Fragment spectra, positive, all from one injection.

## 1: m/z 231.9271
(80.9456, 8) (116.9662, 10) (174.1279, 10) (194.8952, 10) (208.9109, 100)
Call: Reads as inorganic or metal-containing ion. Estimated probability 0.80. Retention time: 0.7 min.

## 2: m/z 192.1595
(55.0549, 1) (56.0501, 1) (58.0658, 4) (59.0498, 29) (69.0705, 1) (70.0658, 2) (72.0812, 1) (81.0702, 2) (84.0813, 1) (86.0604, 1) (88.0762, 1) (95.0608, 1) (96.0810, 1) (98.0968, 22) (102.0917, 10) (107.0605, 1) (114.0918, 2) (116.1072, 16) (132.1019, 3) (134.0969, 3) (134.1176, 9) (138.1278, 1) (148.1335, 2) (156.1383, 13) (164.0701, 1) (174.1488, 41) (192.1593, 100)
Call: Likely Triisopropanolamine, CC(O)CN(CC(C)O)CC(C)O (C9H21NO3, [M+H]+). Likely class: Organonitrogen compounds. Estimated probability 0.86. Retention time: 0.6 min.
Fragment ions: 192.1593 C9H22NO3+ (precursor); 174.1488 C9H20NO2+ loss of H2O; 156.1383 C9H18NO+ loss of 2 H2O; 148.1335 C7H18NO2+ loss of C2H4O; 134.1176 C6H16NO2+ loss of C3H6O; 132.1019 C6H14NO2+ loss of C3H8O; 116.1072 C6H14NO+ loss of C3H8O2; 114.0918 C6H12NO+ loss of C3H10O2; 102.0917 C5H12NO+ loss of C4H10O2; 98.0968 C6H12N+ loss of C3H10O3; 70.0658 C4H8N+; 59.0498 C3H7O+; 58.0658 C3H8N+
Structure candidates for C9H21NO3 [M+H]+, most likely first: Triisopropanolamine, CC(O)CN(CC(C)O)CC(C)O, p=0.86; something else, p=0.14

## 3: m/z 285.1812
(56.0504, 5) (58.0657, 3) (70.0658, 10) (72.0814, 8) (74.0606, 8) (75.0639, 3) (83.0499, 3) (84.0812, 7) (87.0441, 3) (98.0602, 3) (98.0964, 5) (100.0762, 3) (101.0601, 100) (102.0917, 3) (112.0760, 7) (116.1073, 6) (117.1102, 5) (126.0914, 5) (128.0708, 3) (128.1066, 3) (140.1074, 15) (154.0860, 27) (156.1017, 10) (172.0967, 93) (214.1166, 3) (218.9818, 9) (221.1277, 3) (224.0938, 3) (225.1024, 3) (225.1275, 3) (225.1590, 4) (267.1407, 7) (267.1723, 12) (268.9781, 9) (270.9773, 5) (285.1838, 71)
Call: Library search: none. Formula candidates: C14H25N2O4+ 0.88. Top candidate: [M+H]+ of C14H24N2O4. Assuming C14H25N2O4+: main product ions: 172.0967 C8H14NO3+, 156.1017 C8H14NO2+, 154.0860 C8H12NO2+, 140.1074 C8H14NO+, 126.0914 C7H12NO+, 116.1073 C6H14NO+, 112.0760 C6H10NO+, 101.0601 C5H9O2+, 98.0964 C6H12N+, 84.0812 C5H10N+, 74.0606 C3H8NO+, 72.0814 C4H10N+, 70.0658 C4H8N+, 56.0504 C3H6N+. Retention time: 0.7 min.

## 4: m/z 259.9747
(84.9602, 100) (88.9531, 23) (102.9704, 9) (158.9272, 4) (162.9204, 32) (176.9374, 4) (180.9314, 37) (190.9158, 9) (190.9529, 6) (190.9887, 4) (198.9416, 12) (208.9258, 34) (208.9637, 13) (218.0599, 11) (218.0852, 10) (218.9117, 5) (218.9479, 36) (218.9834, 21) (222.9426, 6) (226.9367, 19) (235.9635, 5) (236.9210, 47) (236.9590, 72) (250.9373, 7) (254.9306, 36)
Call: Reads as inorganic or metal-containing ion. Estimated probability 0.80. Retention time: 0.6 min.

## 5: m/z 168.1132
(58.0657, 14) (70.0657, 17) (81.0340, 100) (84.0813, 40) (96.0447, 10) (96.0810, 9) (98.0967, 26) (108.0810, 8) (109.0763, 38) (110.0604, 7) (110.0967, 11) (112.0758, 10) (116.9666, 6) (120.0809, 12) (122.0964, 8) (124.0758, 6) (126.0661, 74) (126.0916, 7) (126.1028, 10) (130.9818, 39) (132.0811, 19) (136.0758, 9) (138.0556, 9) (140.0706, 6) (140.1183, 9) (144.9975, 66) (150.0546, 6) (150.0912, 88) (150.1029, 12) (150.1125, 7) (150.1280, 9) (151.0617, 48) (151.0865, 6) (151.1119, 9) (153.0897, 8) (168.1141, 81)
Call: C8H14N3O+; most likely C8H13N3O as [M+H]+. No structure assigned. Estimated probability 0.85. Retention time: 0.6 min.
Fragment ions: 168.1141 C8H14N3O+ (precursor); 151.0865 C8H11N2O+ loss of NH3; 150.1029 C8H12N3+ loss of H2O; 140.1183 C7H14N3+ loss of CO; 126.1028 C6H12N3+ loss of C2H2O; 126.0916 C7H12NO+ loss of CH2N2; 126.0661 C5H8N3O+ loss of C3H6; 124.0758 C7H10NO+ loss of CH4N2; 112.0758 C6H10NO+ loss of C2H4N2; 110.0967 C7H12N+ loss of CH2N2O; 110.0604 C6H8NO+ loss of C2H6N2; 109.0763 C6H9N2+ loss of C2H5NO; 108.0810 C7H10N+ loss of CH4N2O; 98.0967 C6H12N+ loss of C2H2N2O; 96.0810 C6H10N+ loss of C2H4N2O; 96.0447 C5H6NO+ loss of C3H8N2; 84.0813 C5H10N+ loss of C3H4N2O; 81.0340 C5H5O+ loss of C3H9N3; 70.0657 C4H8N+ loss of C4H6N2O; 58.0657 C3H8N+
Structure candidates for C8H13N3O [M+H]+, most likely first: CC(=O)N(C)CCc1c[nH]cn1 (in silico), p=0.18; something else, p=0.82

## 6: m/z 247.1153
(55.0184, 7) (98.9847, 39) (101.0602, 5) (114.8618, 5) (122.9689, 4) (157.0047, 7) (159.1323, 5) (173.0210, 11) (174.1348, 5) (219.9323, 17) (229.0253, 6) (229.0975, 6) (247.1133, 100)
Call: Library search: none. Formula: undetermined. Fragments with one fitting formula: 55.0184 C3H3O+. Retention time: 0.7 min.

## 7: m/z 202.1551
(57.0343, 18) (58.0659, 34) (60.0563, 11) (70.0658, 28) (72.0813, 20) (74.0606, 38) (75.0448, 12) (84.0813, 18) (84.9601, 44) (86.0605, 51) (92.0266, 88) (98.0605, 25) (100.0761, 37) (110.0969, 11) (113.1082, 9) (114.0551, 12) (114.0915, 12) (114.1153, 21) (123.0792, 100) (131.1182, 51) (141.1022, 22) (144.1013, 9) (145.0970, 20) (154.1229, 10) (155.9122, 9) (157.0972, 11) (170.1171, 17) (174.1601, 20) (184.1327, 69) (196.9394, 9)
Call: Best ion formula, uncertain: C9H20N3O2+. Estimated probability 0.58. Retention time: 0.6 min.
Fragment ions: 174.1601 C8H20N3O+ loss of CO; 157.0972 C7H13N2O2+ loss of C2H7N; 145.0970 C6H13N2O2+ loss of C3H7N; 144.1013 C7H14NO2+ loss of C2H6N2; 141.1022 C7H13N2O+ loss of C2H7NO; 131.1182 C6H15N2O+ loss of C3H5NO; 123.0792 C6H9N3+•; 114.0915 C6H12NO+ loss of C3H8N2O; 114.0551 C5H8NO2+ loss of C4H12N2; 113.1082 C6H13N2+ loss of C3H7NO2; 110.0969 C7H12N+ loss of C2H8N2O2; 100.0761 C5H10NO+; 98.0605 C5H8NO+; 92.0266 C6H4O+•; 86.0605 C4H8NO+; 84.0813 C5H10N+; 75.0448 C3H7O2+; 74.0606 C3H8NO+; 72.0813 C4H10N+; 70.0658 C4H8N+; 58.0659 C3H8N+; 57.0343 C3H5O+

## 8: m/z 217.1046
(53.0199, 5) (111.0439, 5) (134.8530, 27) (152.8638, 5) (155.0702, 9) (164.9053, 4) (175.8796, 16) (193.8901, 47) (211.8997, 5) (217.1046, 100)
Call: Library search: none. Formula: undetermined. Retention time: 0.7 min.

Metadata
Source given for the study: environmental samples
Mass spectrometer: Q Exactive HF
Study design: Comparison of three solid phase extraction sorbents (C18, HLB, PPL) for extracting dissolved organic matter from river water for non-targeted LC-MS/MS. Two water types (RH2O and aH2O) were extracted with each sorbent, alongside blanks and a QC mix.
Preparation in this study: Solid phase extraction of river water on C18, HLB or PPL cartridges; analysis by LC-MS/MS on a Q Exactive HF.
Material: river water dissolved organic matter
Extract: PPL solid phase extraction
Data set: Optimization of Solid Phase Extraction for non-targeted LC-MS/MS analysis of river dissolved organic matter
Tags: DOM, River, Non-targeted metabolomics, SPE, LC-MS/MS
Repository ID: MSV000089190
